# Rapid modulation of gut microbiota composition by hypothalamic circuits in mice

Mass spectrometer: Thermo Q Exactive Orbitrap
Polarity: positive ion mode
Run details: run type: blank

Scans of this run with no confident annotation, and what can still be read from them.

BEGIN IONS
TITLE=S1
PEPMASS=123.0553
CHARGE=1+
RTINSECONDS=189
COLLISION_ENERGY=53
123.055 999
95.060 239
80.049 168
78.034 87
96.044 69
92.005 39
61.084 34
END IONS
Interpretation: Neutral losses: HCN to 96.044, CO to 95.060, HNCO to 80.049, CH3NO to 78.034. [M+H]+ of C6H6N2O, probably Nicotinamide, NC(=O)c1cccnc1. Likely class: Pyridines and derivatives. This scan alone may not settle the call. Estimated probability 0.85.
Structure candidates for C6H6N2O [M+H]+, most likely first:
  Nicotinamide, NC(=O)c1cccnc1 (0.85)
  something else (0.15)

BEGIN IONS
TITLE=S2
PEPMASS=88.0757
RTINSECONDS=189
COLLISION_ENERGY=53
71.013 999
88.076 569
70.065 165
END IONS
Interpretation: Ion formula C4H10NO+; adduct and structure open. This scan alone may not settle the call. Much of the strong signal is not assigned to this ion. The spectrum may be mixed.

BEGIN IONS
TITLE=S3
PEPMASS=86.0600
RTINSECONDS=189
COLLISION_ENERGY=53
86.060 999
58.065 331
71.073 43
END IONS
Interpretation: Neutral losses: CO to 58.065. Ion formula C4H8NO+; adduct and structure open. This scan alone may not settle the call. Estimated probability 0.97.
Structure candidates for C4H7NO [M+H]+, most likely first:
  1,3-dimethylaziridin-2-one, CC1C(=O)N1C (0.16)
  3-ethylaziridin-2-one, CCC1NC1=O (0.06)
  2-methyl-2H-oxet-3-amine, CC1OC=C1N (0.05)
  something else (0.73)

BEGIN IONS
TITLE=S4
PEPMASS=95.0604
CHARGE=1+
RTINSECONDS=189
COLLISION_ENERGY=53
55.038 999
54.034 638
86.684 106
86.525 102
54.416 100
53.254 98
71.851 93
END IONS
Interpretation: Ion formula C5H7N2+; adduct and structure open. Much of the strong signal is not assigned to this ion.

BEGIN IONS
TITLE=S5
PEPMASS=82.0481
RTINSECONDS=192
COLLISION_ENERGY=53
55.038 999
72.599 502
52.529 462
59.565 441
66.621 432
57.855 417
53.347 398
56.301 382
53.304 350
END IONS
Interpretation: Neutral losses: HCN to 55.038. Ion formula C4H5N2+; adduct and structure open. The selected precursor is its M+1 isotope peak.

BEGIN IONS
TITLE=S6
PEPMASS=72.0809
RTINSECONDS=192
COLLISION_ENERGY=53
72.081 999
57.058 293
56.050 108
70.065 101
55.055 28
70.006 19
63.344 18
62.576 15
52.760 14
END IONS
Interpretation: Ion formula C4H10N+; adduct and structure open. Estimated probability 1.00.

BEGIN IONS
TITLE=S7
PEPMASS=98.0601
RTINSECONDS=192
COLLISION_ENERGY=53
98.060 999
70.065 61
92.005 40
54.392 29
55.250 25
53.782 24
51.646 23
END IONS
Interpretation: Neutral losses: CO to 70.065. Tentative composition C5H8NO+. This scan alone may not settle the call.

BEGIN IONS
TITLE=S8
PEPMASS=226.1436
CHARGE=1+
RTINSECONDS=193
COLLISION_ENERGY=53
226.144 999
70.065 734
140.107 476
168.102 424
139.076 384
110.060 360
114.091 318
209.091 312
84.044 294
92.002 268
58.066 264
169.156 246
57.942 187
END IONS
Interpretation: Tentative composition C12H20NO3+. Estimated probability 0.89.

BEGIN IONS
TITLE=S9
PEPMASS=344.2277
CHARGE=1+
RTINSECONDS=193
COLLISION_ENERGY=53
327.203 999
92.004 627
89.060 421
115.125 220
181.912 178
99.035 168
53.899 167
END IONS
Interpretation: Neutral losses: NH3 to 327.203. C14H30O8, seen as [M+NH4]+; assigned to heptaethylene glycol, OCCOCCOCCOCCOCCOCCOCCO. Likely class: Organooxygen compounds. This scan alone may not settle the call. Estimated probability 0.91.
Structure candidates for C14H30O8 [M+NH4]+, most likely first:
  heptaethylene glycol, OCCOCCOCCOCCOCCOCCOCCO (0.91)
  something else (0.09)

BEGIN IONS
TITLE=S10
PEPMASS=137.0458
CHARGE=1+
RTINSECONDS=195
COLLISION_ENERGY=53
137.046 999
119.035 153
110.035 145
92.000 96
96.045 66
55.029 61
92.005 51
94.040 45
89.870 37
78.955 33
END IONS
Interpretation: Neutral losses: H2O to 119.035, HCN to 110.035, HNCO to 94.040. [M+H]+ of C5H4N4O, probably Hypoxanthine, Oc1ncnc2nc[nH]c12. Likely class: Imidazopyrimidines. Estimated probability 0.76.
Structure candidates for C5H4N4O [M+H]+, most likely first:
  Hypoxanthine, Oc1ncnc2nc[nH]c12 (0.76)
  Allopurinol, Oc1ncnc2n[nH]cc12 (0.05)
  something else (0.19)

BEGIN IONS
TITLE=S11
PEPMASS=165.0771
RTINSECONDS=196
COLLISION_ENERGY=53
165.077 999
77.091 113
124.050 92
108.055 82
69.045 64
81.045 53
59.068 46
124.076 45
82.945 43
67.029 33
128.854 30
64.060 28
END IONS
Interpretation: Ion formula C7H9N4O+; adduct and structure open. Estimated probability 0.97.

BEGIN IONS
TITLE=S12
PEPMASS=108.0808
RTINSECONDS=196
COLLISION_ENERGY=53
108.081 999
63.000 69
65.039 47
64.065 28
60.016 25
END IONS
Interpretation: Tentative composition C7H10N+. The spectrum may be mixed.

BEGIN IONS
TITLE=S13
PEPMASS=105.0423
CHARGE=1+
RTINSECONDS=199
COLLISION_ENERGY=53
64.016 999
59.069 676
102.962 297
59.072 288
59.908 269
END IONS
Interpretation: Tentative composition C4H6N2Na+.

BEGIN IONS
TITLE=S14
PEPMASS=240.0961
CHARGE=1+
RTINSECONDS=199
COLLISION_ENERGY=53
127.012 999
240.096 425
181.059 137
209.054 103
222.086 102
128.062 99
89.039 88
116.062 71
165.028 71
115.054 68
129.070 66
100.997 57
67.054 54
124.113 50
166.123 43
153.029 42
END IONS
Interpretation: Neutral losses: H2O to 222.086, CH5N to 209.054. Ion formula C13H17ClNO+; adduct and structure open. The selected precursor is its M+2 isotope peak.

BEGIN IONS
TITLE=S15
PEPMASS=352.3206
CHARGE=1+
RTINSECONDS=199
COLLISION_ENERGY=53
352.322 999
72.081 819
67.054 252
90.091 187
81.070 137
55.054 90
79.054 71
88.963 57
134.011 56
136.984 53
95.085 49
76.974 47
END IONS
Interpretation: Tentatively 2-(dimethylamino)ethyl (9Z,12Z)-octadeca-9,12-dienoate, CCCCCC=CCC=CCCCCCCCC(=O)OCCN(C)C or a related isomer (C22H41NO2, [M+H]+). Likely class: Fatty Acyls. Estimated probability 0.54.
Structure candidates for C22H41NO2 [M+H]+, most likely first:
  2-(dimethylamino)ethyl (9Z,12Z)-octadeca-9,12-dienoate, CCCCCC=CCC=CCCCCCCCC(=O)OCCN(C)C (0.54)
  N-(1-hydroxybutan-2-yl)octadeca-9,12-dienamide, CCCCCC=CCC=CCCCCCCCC(=O)NC(CC)CO (0.05)
  something else (0.41)

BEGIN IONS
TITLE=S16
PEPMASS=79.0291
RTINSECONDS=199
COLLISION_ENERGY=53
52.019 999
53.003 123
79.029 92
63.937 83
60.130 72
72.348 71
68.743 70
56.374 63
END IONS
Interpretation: Neutral losses: HCN to 52.019. Likely formula C4H2N2 ([M+H]+, ion C4H3N2+). Estimated probability 0.87.
Structure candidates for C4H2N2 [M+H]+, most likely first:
  fumaronitrile, N#CC=CC#N (0.15)
  something else (0.85)

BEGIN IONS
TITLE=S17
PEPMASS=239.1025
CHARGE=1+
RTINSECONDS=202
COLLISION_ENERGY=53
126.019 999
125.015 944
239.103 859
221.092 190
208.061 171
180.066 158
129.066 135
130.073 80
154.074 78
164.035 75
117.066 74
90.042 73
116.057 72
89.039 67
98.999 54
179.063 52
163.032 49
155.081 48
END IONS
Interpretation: Neutral losses: H2O to 221.092, CH5N to 208.061. Ion formula C13H17ClNO+; adduct and structure open. The selected precursor is its M+1 isotope peak.

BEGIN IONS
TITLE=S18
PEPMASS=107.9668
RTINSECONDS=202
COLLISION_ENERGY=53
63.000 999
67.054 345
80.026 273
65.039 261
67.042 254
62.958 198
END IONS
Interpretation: Formula: undetermined. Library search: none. The spectrum may be mixed.

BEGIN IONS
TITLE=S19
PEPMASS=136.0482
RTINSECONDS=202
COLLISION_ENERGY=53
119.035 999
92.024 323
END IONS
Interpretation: Ion formula C4H7N3NaO+; adduct and structure open. This ion alone may not settle the call. The spectrum may be mixed.
